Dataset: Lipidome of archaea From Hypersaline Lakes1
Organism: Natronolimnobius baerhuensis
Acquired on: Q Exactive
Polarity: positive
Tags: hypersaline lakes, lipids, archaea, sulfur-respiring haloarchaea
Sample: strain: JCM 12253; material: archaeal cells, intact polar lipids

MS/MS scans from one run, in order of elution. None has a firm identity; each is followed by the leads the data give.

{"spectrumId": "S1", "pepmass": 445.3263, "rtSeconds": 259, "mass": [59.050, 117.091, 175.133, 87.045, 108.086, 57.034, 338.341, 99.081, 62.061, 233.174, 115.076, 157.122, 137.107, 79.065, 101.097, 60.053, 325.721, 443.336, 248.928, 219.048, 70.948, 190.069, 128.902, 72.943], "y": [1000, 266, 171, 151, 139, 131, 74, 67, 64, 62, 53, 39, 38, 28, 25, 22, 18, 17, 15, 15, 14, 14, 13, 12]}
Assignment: By mass alone: 117.091 C6H13O2+, 115.076 C6H11O2+, 99.081 C6H11O+, 87.045 C4H7O2+.

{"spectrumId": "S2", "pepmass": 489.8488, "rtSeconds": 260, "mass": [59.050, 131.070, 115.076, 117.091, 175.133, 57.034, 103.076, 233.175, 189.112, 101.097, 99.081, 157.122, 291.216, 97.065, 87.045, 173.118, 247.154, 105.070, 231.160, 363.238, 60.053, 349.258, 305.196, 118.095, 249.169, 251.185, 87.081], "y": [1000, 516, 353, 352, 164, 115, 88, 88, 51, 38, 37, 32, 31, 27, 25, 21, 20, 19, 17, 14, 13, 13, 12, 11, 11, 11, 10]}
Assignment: By mass alone: 131.070 C6H11O3+, 117.091 C6H13O2+, 115.076 C6H11O2+, 103.076 C5H11O2+.

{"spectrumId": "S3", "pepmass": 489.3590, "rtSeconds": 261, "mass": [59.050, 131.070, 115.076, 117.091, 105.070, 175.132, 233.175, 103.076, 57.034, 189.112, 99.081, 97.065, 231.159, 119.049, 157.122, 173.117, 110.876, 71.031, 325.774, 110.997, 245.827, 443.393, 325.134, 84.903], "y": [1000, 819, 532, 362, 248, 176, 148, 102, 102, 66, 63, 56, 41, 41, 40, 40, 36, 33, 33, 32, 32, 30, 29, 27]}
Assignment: By mass alone: 117.091 C6H13O2+, 115.076 C6H11O2+, 105.070 C8H9+, 103.076 C5H11O2+, 99.081 C6H11O+, 97.065 C6H9O+.

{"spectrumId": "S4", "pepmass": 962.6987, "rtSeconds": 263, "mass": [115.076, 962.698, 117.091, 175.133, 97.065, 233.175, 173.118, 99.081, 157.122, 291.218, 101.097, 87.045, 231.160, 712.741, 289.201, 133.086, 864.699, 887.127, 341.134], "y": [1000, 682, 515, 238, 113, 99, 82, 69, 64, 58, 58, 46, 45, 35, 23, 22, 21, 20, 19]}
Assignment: By mass alone: 173.118 C9H17O3+, 117.091 C6H13O2+, 115.076 C6H11O2+, 101.097 C6H13O+, 99.081 C6H11O+, 97.065 C6H9O+.

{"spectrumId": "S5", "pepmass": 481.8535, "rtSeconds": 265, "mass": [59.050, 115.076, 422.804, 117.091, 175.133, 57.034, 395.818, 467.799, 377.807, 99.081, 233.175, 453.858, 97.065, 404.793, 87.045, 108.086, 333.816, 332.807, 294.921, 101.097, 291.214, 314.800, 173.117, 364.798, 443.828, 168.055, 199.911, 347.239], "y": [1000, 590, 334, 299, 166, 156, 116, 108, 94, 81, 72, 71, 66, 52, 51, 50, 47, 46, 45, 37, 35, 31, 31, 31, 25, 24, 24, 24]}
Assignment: By mass alone: 117.091 C6H13O2+, 115.076 C6H11O2+, 99.081 C6H11O+, 97.065 C6H9O+, 87.045 C4H7O2+.

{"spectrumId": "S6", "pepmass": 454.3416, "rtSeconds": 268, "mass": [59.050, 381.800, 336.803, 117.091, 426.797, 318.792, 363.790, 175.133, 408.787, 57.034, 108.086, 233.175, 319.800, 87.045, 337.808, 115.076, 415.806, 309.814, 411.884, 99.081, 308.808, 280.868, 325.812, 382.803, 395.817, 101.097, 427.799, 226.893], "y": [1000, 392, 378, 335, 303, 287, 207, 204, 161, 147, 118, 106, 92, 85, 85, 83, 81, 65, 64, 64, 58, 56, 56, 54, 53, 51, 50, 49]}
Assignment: By mass alone: 117.091 C6H13O2+, 115.076 C6H11O2+, 101.097 C6H13O+, 99.081 C6H11O+, 87.045 C4H7O2+.

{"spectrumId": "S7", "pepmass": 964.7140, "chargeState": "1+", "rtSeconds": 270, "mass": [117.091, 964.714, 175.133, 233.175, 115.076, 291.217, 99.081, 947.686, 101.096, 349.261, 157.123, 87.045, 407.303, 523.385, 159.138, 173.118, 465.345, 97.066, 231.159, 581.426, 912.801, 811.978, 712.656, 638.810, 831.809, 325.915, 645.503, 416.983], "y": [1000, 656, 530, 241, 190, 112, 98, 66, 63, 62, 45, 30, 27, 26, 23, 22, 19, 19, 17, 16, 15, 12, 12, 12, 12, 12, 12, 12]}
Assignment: [M+NH4]+ of C48H98O17, probably CC(O)COC(C)COC(C)COC(C)COC(C)COC(C)COC(C)COC(C)COC(C)COC(C)COC(C)COC(C)COC(C)COC(C)COC(C)COC(C)CO.
Peaks: 964.714 C48H102NO17+ (precursor); 233.175 C12H25O4+; 175.133 C9H19O3+; 157.123 C9H17O2+; 117.091 C6H13O2+; 115.076 C6H11O2+; 101.096 C6H13O+; 99.081 C6H11O+
Chance of each structure for C48H98O17 [M+NH4]+: CC(O)COC(C)COC(C)COC(C)COC(C)COC(C)COC(C)COC(C)COC(C)COC(C)COC(C)COC(C)COC(C)COC(C)COC(C)COC(C)CO (74%); other (26%)

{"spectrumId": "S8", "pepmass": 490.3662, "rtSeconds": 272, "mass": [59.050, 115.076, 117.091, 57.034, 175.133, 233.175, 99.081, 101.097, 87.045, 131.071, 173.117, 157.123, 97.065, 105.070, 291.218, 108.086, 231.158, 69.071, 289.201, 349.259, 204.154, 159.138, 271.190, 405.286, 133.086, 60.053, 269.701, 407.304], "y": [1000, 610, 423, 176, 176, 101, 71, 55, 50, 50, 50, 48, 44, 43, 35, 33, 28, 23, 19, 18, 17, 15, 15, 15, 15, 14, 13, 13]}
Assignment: By mass alone: 131.071 C6H11O3+, 117.091 C6H13O2+, 115.076 C6H11O2+, 101.097 C6H13O+, 99.081 C6H11O+, 87.045 C4H7O2+.

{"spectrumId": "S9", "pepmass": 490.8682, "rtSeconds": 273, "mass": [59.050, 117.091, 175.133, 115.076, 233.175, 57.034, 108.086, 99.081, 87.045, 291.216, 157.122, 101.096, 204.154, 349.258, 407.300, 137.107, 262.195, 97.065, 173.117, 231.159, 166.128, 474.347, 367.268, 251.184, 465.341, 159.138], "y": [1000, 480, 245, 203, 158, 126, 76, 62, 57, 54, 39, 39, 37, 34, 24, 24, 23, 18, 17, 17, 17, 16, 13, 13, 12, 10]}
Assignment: By mass alone: 117.091 C6H13O2+, 115.076 C6H11O2+, 99.081 C6H11O+, 87.045 C4H7O2+.

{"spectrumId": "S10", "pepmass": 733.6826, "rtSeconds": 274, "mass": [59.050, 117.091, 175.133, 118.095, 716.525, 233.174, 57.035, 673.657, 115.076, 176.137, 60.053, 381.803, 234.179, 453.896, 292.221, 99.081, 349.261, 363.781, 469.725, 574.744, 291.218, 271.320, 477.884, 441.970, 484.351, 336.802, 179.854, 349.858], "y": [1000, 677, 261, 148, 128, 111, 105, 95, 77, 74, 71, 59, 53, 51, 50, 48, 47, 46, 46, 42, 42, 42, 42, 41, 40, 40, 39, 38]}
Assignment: By mass alone: 117.091 C6H13O2+, 115.076 C6H11O2+.

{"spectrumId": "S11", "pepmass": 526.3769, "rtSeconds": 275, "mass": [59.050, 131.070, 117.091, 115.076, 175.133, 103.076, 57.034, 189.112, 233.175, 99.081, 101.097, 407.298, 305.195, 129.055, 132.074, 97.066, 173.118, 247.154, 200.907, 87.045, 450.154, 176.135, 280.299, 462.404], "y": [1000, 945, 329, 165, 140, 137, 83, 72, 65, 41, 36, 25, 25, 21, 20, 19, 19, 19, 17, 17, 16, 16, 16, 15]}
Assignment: By mass alone: 131.070 C6H11O3+, 117.091 C6H13O2+, 115.076 C6H11O2+, 103.076 C5H11O2+.

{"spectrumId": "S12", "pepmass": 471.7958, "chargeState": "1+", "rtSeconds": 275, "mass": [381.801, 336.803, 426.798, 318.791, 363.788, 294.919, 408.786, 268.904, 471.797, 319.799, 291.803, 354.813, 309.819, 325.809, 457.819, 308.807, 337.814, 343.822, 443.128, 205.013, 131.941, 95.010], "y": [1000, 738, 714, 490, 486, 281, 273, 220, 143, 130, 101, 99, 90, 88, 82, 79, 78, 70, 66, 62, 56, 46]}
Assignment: Reads as inorganic or metal-containing ion.

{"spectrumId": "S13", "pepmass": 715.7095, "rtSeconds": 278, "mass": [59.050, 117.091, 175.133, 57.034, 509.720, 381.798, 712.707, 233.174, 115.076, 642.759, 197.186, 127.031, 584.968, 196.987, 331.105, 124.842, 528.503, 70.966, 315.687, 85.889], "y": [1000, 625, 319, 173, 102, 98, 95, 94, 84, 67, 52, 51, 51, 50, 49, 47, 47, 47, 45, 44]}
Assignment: By mass alone: 117.091 C6H13O2+, 115.076 C6H11O2+.

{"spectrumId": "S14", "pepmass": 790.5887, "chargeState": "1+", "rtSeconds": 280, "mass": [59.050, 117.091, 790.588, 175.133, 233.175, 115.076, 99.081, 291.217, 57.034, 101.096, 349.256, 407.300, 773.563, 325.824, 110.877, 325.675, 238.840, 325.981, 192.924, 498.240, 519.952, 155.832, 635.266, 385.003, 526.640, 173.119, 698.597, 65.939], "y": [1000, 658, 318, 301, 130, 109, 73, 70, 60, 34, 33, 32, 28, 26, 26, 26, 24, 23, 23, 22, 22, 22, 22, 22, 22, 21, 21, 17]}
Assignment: Tentatively CC(O)COC(C)COC(C)COC(C)COC(C)COC(C)COC(C)COC(C)COC(C)COC(C)COC(C)COC(C)COC(C)CO (C39H80O14, [M+NH4]+). Likely class: Organooxygen compounds.
Peaks: 790.588 C39H84NO14+ (precursor); 291.217 C15H31O5+; 233.175 C12H25O4+; 175.133 C9H19O3+; 117.091 C6H13O2+; 115.076 C6H11O2+; 99.081 C6H11O+; 59.050 C3H7O+; 57.034 C3H5O+
Chance of each structure for C39H80O14 [M+NH4]+: CC(O)COC(C)COC(C)COC(C)COC(C)COC(C)COC(C)COC(C)COC(C)COC(C)COC(C)COC(C)COC(C)CO (58%); other (42%)

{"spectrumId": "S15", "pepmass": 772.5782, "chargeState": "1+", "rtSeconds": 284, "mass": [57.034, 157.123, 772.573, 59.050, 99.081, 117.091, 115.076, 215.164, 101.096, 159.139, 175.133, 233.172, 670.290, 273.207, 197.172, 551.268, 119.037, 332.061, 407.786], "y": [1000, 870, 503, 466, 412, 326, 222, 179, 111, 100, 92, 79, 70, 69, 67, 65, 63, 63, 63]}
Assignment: By mass alone: 159.139 C9H19O2+, 157.123 C9H17O2+, 117.091 C6H13O2+, 115.076 C6H11O2+, 101.096 C6H13O+, 99.081 C6H11O+, 59.050 C3H7O+.

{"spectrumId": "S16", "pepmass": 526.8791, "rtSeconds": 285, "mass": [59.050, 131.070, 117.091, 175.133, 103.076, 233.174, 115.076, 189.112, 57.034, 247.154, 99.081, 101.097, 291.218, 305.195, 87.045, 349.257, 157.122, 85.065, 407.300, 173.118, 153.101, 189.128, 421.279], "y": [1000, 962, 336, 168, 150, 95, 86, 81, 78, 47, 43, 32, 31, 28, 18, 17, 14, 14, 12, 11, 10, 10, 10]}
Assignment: By mass alone: 131.070 C6H11O3+, 117.091 C6H13O2+, 115.076 C6H11O2+, 103.076 C5H11O2+.

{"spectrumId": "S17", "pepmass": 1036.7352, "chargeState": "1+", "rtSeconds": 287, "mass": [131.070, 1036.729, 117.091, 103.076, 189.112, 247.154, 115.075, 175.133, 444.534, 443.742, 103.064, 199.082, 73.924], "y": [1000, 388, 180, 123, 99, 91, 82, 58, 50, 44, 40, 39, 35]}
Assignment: By mass alone: 131.070 C6H11O3+, 117.091 C6H13O2+, 115.075 C6H11O2+, 103.076 C5H11O2+.

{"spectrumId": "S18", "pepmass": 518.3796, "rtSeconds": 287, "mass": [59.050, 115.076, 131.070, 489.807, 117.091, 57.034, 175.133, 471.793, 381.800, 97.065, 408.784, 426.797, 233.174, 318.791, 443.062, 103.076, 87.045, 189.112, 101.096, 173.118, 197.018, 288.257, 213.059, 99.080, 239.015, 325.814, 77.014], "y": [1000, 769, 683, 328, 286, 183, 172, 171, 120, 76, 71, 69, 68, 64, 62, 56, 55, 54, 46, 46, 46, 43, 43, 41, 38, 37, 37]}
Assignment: By mass alone: 131.070 C6H11O3+, 117.091 C6H13O2+, 115.076 C6H11O2+, 103.076 C5H11O2+, 97.065 C6H9O+, 87.045 C4H7O2+.

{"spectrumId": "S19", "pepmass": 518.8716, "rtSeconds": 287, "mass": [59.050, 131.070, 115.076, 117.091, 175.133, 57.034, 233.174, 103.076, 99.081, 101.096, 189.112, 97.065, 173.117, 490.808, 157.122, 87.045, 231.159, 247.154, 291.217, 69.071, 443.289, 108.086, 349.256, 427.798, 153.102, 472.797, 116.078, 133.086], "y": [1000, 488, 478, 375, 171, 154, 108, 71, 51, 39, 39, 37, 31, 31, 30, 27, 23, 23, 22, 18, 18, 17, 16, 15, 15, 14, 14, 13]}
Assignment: By mass alone: 131.070 C6H11O3+, 117.091 C6H13O2+, 115.076 C6H11O2+, 103.076 C5H11O2+, 99.081 C6H11O+.
